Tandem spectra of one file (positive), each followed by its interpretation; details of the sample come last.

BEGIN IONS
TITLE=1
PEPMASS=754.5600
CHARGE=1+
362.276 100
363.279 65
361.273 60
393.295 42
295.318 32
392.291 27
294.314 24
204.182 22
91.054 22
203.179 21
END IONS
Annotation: By mass alone: 91.054 C7H7+. No formula scored well. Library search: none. Eluted at 1294 s.

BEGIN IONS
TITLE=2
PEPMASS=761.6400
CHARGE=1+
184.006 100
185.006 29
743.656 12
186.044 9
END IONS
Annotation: Ion formula probably C43H88N2O6P+. What was isolated is the M+2 isotope of that ion. Eluted at 1315 s.

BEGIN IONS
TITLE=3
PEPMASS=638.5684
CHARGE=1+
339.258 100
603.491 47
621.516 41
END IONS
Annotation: Ion formula C39H76NO5+; adduct and structure open. A better scan would help confirm this. Eluted at 1389 s.

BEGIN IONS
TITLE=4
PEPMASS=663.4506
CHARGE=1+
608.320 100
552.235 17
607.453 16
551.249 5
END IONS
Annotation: Ion formula C42H64O4P+; adduct and structure open. A better scan would help confirm this. Much of the strong signal is not assigned to this ion. Eluted at 1254 s.

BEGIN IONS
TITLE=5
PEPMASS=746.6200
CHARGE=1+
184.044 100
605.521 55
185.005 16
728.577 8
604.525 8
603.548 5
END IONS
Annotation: Ion formula probably C42H86N2O6P+. What was isolated is the M+1 isotope of that ion. Confidence 0.54. Eluted at 1259 s.

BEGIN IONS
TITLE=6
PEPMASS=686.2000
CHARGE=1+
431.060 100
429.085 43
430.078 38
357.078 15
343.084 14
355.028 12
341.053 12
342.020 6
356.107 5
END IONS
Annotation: Likely siloxane background ion. A better scan would help confirm this. Confidence 0.93. Eluted at 1290 s.

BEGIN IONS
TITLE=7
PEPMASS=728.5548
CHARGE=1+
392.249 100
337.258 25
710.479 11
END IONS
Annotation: Ion formula probably C41H79NO7P+. Likely class: Glycerophospholipids. A better scan would help confirm this. Confidence 0.84. Eluted at 1309 s.

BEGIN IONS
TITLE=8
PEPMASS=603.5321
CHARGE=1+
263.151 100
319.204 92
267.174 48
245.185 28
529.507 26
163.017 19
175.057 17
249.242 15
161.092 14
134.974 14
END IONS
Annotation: Ion formula C39H71O4+; adduct and structure open. A better scan would help confirm this. Eluted at 1259 s.

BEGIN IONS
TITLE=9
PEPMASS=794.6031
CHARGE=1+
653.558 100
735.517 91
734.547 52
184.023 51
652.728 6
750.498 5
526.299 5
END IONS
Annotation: Ion formula probably C46H85NO7P+. A better scan would help confirm this. Eluted at 1281 s.

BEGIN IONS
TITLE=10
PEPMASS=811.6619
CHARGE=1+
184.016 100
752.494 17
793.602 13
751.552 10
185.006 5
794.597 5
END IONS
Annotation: Likely the lipid SM 42:3;O2 (C47H91N2O6P, [M+H]+). A better scan would help confirm this. Confidence 0.76. Eluted at 1312 s.
Fragment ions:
- 184.016 C7H7NO3P+

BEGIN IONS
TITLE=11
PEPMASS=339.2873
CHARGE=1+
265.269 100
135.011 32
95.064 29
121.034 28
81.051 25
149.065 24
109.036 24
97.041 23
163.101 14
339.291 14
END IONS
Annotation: Ion formula C21H39O3+; adduct and structure open. A better scan would help confirm this. Much of the strong signal is not assigned to this ion. Eluted at 1391 s.

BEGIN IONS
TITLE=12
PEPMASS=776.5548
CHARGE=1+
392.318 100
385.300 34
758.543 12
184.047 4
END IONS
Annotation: Ion formula C45H79NO7P+; adduct and structure open. Likely class: Glycerophospholipids. A better scan would help confirm this. Confidence 0.97. Eluted at 1272 s.

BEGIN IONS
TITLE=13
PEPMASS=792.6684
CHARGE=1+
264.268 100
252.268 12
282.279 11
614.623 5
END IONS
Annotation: Likely the lipid HexCer 42:2;O2 (C48H91NO8, [M+H-H2O]+). Confidence 0.82. Eluted at 1398 s.
Fragment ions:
- 252.268 C17H34N+
- 264.268 C18H34N+
- 282.279 C18H36NO+
- 614.623 C42H80NO+

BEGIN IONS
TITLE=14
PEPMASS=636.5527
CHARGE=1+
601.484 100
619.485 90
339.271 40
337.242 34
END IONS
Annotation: Ion formula C39H74NO5+; adduct and structure open. A better scan would help confirm this. Much of the strong signal is not assigned to this ion. Eluted at 1331 s.

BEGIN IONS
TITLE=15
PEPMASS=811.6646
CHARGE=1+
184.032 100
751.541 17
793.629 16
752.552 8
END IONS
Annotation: Ion formula probably C47H92N2O6P+. A better scan would help confirm this. Eluted at 1341 s.

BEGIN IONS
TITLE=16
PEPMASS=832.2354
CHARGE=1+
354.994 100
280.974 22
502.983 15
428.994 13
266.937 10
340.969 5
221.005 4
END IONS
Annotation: Likely siloxane background ion. A better scan would help confirm this. Confidence 0.93. Eluted at 1396 s.

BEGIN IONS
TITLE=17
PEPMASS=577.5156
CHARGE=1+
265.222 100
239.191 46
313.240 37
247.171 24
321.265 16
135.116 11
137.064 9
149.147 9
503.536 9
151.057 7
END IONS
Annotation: Ion formula probably C37H69O4+. Eluted at 1386 s.

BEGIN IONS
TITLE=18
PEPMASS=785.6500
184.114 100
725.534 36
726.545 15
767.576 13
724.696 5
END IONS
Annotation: Ion formula probably C45H90N2O6P+. Eluted at 1336 s.

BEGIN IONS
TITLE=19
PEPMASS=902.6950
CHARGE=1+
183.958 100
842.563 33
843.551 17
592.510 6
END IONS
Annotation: Ion formula probably C54H97NO7P+. A better scan would help confirm this. Much of the strong signal is not assigned to this ion. Eluted at 1403 s.

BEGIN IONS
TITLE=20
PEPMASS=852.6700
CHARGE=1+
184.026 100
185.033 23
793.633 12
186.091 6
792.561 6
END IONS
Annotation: Ion formula probably C50H93NO7P+. What was isolated is the M+2 isotope of that ion. Eluted at 1362 s.

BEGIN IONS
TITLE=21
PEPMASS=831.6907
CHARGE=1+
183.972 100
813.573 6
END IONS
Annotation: Ion formula probably C47H96N2O7P+. A better scan would help confirm this. Much of the strong signal is not assigned to this ion. Eluted at 1338 s.

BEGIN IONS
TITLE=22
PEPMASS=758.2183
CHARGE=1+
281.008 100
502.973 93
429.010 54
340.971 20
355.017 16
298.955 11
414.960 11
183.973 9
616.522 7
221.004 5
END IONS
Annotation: Likely siloxane background ion. A better scan would help confirm this. Confidence 0.93. Eluted at 1356 s.

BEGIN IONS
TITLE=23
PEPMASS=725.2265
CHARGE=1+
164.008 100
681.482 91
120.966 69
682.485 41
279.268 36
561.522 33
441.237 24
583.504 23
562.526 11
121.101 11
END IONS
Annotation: Ion formula probably C33H41O18+. A better scan would help confirm this. Much of the strong signal is not assigned to this ion. Eluted at 1287 s.

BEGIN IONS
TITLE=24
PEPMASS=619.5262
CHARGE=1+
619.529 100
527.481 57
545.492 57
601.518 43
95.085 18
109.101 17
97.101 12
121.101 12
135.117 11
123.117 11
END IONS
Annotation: Likely formula C39H70O5 ([M+H]+, ion C39H71O5+). Confidence 0.85. Eluted at 1333 s.
Fragment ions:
- 95.085 C7H11+
- 97.101 C7H13+
- 109.101 C8H13+
- 121.101 C9H13+
- 123.117 C9H15+
- 135.117 C10H15+
- 527.481 C36H63O2+ loss of C3H8O3
- 545.492 C36H65O3+ loss of C3H6O2
- 601.518 C39H69O4+ loss of H2O
- 619.529 C39H71O5+ (precursor)

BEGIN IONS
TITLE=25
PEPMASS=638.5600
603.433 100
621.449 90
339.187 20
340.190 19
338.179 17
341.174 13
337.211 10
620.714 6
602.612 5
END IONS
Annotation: Ion formula probably C39H74NO5+. What was isolated is the M+2 isotope of that ion. Eluted at 1334 s.

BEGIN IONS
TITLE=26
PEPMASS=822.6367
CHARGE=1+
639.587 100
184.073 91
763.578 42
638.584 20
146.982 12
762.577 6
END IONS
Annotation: A weak lead: PC O-40:5, C48H88NO7P, [M+H]+. Confidence 0.55. Eluted at 1355 s.
Fragment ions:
- 184.073 C5H15NO4P+
- 638.584 C43H76NO2+
- 639.587 C47H75+
- 762.577 C45H81NO6P+ loss of C3H8O

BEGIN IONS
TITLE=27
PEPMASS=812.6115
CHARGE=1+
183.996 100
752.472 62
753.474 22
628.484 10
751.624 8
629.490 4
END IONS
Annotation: Ion formula probably C46H87NO8P+. Eluted at 1300 s.

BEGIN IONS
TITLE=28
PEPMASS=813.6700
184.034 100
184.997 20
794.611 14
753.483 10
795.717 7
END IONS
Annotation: Ion formula probably C47H92N2O6P+. What was isolated is the M+2 isotope of that ion. Eluted at 1313 s.

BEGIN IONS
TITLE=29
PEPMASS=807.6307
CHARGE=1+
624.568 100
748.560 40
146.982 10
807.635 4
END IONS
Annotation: A weak lead: SM 40:2;O2, C45H89N2O6P, [M+Na]+. Confidence 0.51. Eluted at 1323 s.
Fragment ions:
- 146.982 C2H5NaO4P+
- 748.560 C42H80NNaO6P+ loss of C3H9N
- 807.635 C45H89N2NaO6P+ (precursor)

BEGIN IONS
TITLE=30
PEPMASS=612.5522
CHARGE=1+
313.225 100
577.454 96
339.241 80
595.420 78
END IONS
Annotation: Ion formula probably C37H74NO5+. Much of the strong signal is not assigned to this ion. Eluted at 1384 s.

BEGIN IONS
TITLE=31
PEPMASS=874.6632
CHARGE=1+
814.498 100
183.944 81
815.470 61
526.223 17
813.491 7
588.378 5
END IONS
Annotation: Ion formula C52H93NO7P+; adduct and structure open. A better scan would help confirm this. Much of the strong signal is not assigned to this ion. Eluted at 1359 s.

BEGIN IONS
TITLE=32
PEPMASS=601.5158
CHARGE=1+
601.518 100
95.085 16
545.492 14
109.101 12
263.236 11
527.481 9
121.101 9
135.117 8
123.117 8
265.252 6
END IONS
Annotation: Ion formula probably C39H69O4+. Confidence 0.85. Eluted at 1332 s.
Fragment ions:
- 95.085 C7H11+
- 109.101 C8H13+
- 121.101 C9H13+
- 123.117 C9H15+
- 135.117 C10H15+
- 263.236 C18H31O+
- 265.252 C18H33O+
- 527.481 C36H63O2+ loss of C3H6O2
- 545.492 C36H65O3+ loss of C3H4O
- 601.518 C39H69O4+ (precursor)

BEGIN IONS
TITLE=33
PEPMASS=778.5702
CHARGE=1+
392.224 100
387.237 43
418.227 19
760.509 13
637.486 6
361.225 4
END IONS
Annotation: Ion formula C45H81NO7P+; adduct and structure open. Likely class: Glycerophospholipids. A better scan would help confirm this. Confidence 0.97. Eluted at 1299 s.

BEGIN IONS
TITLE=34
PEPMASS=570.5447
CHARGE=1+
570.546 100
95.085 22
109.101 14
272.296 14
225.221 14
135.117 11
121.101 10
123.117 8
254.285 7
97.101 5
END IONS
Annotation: By mass alone: 135.117 C10H15+, 123.117 C9H15+, 121.101 C9H13+, 109.101 C8H13+, 97.101 C7H13+, 95.085 C7H11+. No formula scored well. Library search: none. Eluted at 1345 s.

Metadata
Sample origin: Homo sapiens
Acquired on: LTQ Velos ETD
Method: LC-MS/MS lipidomics, positive mode
Clinical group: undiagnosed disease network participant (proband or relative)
Material: blood plasma
Dataset: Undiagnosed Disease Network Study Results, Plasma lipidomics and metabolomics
